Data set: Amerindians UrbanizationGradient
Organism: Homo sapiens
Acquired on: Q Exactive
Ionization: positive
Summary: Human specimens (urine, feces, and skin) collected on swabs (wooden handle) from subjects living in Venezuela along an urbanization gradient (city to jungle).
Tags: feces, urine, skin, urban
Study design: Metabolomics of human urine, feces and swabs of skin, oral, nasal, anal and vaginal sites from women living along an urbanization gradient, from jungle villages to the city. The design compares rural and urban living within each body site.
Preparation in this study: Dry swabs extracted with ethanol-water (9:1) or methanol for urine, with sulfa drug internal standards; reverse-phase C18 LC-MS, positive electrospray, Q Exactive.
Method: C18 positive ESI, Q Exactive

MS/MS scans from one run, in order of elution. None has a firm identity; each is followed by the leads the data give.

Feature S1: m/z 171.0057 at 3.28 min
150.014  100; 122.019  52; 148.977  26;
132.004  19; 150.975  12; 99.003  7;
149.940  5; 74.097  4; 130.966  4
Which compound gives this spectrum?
Ion formula probably C8H4NaO3+. Another ion of the same compound would help confirm this. Much of the strong signal is not assigned to this ion.

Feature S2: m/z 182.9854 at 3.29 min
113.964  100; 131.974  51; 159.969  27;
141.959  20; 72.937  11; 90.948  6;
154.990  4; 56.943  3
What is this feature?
Likely inorganic or metal-containing ion.

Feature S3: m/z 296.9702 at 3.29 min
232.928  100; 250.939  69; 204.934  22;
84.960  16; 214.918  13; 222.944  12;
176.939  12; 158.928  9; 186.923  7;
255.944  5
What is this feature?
Likely inorganic or metal-containing ion.

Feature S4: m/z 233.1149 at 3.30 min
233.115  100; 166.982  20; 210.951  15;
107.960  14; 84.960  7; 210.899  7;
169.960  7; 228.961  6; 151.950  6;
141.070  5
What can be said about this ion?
Likely inorganic or metal-containing ion. This scan alone may not settle the call.

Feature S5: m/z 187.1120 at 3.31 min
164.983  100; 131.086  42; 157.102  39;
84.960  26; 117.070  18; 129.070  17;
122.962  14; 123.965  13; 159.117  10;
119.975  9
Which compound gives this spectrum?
Ion formula probably C13H15O+. This scan alone may not settle the call. Much of the strong signal is not assigned to this ion.

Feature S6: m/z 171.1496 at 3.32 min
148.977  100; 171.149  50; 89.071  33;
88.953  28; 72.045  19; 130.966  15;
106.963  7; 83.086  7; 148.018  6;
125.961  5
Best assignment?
Ion formula probably C9H19N2O+. Much of the strong signal is not assigned to this ion.

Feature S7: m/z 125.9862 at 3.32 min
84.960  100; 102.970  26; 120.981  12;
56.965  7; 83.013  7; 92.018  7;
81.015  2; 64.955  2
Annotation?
Likely calcium adduct ion: CaC3H4NO2+.

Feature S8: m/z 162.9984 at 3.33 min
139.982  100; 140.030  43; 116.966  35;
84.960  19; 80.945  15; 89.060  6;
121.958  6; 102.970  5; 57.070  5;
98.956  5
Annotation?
Likely inorganic or metal-containing ion.
